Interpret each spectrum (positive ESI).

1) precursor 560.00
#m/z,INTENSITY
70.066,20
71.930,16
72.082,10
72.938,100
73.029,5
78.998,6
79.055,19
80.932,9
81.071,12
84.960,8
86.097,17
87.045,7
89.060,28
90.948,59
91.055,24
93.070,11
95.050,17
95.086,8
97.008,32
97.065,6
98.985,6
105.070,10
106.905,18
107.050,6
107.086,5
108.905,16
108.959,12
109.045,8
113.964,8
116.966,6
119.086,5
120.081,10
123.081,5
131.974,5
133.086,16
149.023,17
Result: Likely inorganic or metal-containing ion. This scan alone may not settle the call. (p = 0.78). Observed at 16.5 min.

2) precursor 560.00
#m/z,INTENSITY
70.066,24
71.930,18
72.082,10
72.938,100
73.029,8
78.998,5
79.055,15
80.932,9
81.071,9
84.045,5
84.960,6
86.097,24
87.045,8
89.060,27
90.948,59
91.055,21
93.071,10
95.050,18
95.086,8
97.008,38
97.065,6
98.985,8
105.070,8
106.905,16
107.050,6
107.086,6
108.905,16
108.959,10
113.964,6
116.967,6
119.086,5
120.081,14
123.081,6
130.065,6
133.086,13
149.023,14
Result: Likely inorganic or metal-containing ion. This scan alone may not settle the call. (p = 0.78). Observed at 16.4 min.

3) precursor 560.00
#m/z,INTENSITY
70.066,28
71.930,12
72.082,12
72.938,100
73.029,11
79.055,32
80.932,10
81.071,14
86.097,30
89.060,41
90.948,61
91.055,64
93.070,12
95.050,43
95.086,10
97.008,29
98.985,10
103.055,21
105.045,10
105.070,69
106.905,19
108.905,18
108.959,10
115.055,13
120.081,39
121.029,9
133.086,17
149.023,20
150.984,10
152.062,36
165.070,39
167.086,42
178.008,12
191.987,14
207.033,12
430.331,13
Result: Likely inorganic or metal-containing ion. This scan alone may not settle the call. (p = 0.78). Observed at 16.2 min.

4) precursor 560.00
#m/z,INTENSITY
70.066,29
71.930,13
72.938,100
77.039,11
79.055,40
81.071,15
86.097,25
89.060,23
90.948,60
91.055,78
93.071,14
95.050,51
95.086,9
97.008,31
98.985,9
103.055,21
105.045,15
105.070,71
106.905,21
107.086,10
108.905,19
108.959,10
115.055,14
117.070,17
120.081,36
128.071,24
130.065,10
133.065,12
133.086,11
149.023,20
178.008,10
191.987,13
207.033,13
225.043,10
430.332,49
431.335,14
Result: Likely inorganic or metal-containing ion. This scan alone may not settle the call. (p = 0.78). Observed at 16.2 min.

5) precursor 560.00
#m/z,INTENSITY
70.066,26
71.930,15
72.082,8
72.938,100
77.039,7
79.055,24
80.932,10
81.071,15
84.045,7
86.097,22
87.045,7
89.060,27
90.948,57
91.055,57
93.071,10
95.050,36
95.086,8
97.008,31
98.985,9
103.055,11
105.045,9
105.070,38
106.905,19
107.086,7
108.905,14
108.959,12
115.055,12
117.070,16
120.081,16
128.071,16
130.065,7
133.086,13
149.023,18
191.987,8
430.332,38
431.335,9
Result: Likely inorganic or metal-containing ion. This scan alone may not settle the call. (p = 0.78). Observed at 16.3 min.

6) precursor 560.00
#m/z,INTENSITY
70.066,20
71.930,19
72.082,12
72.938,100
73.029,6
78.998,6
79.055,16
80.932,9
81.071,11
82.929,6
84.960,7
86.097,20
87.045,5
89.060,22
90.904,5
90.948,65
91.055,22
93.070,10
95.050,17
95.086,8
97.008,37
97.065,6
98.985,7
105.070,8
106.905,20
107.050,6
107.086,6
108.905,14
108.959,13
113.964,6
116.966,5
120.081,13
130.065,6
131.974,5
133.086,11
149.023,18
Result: Likely inorganic or metal-containing ion. This scan alone may not settle the call. (p = 0.78). Observed at 16.4 min.

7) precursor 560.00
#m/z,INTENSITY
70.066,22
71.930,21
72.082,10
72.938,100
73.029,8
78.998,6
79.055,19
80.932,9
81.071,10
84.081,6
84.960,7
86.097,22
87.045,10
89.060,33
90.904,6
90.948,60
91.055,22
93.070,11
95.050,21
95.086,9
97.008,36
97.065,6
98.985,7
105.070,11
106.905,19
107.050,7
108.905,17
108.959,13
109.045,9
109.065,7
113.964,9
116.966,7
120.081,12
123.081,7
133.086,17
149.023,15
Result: Likely inorganic or metal-containing ion. This scan alone may not settle the call. (p = 0.78). Observed at 16.5 min.

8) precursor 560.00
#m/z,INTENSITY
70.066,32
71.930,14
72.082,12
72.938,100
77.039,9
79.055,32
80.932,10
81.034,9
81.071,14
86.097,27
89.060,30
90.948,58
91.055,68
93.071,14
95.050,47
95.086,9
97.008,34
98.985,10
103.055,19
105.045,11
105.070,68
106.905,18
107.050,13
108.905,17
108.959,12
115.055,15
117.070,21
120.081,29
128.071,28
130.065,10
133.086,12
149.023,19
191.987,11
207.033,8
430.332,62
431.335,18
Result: Likely inorganic or metal-containing ion. This scan alone may not settle the call. (p = 0.78). Observed at 16.2 min.

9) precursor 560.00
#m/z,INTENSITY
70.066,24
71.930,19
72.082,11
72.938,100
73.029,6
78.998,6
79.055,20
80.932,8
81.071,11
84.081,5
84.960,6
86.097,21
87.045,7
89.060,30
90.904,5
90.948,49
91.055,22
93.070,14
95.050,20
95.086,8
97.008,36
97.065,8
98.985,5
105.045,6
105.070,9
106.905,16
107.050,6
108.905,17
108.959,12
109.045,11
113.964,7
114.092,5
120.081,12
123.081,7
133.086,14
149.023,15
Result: Likely inorganic or metal-containing ion. This scan alone may not settle the call. (p = 0.78). Observed at 16.5 min.

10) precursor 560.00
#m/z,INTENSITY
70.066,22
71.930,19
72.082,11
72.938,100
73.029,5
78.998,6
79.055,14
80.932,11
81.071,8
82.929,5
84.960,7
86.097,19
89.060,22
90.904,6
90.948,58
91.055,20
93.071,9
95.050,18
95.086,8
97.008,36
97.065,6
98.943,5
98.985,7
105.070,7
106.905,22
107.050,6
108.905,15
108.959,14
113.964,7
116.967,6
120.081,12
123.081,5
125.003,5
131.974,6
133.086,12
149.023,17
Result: Likely inorganic or metal-containing ion. This scan alone may not settle the call. (p = 0.78). Observed at 16.4 min.

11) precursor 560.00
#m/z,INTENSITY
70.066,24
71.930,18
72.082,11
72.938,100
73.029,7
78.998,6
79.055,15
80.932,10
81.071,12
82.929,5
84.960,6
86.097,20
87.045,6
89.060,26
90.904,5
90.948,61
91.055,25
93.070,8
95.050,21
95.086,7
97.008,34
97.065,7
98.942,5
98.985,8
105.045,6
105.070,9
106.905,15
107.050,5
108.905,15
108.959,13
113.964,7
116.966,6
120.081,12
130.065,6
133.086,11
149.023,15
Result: Likely inorganic or metal-containing ion. This scan alone may not settle the call. (p = 0.78). Observed at 16.3 min.

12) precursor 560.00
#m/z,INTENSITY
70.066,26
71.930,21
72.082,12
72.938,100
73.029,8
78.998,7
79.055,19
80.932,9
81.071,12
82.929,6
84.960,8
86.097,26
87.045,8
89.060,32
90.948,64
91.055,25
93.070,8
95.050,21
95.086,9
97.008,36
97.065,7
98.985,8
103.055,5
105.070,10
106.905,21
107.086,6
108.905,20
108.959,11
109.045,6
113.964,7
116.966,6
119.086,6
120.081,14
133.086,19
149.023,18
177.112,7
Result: Likely inorganic or metal-containing ion. This scan alone may not settle the call. (p = 0.78). Observed at 16.4 min.

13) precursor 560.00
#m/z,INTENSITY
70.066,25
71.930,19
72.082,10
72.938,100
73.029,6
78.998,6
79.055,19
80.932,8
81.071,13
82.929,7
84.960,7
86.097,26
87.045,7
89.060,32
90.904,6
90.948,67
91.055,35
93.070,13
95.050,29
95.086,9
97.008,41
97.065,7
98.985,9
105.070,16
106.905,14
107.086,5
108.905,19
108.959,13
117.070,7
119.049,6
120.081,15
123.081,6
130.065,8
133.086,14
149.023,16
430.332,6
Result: Likely inorganic or metal-containing ion. This scan alone may not settle the call. (p = 0.78). Observed at 16.3 min.

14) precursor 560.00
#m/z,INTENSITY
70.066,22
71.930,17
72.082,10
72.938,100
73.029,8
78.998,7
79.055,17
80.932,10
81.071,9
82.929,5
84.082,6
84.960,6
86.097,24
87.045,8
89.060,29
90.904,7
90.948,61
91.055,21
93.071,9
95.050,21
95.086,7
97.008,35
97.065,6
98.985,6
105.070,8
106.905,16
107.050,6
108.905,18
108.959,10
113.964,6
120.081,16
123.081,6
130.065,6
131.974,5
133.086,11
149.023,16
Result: Likely inorganic or metal-containing ion. This scan alone may not settle the call. (p = 0.78). Observed at 16.4 min.

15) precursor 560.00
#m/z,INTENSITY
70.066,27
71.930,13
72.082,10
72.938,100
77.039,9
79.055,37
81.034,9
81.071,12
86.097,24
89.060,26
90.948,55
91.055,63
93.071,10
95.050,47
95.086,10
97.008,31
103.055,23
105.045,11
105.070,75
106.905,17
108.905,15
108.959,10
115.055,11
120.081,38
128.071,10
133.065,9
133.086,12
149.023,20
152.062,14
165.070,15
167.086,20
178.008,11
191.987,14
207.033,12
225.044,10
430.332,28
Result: Likely inorganic or metal-containing ion. This scan alone may not settle the call. (p = 0.78). Observed at 16.2 min.

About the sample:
Instrument: Q Exactive
Material: sewage sludge
Study: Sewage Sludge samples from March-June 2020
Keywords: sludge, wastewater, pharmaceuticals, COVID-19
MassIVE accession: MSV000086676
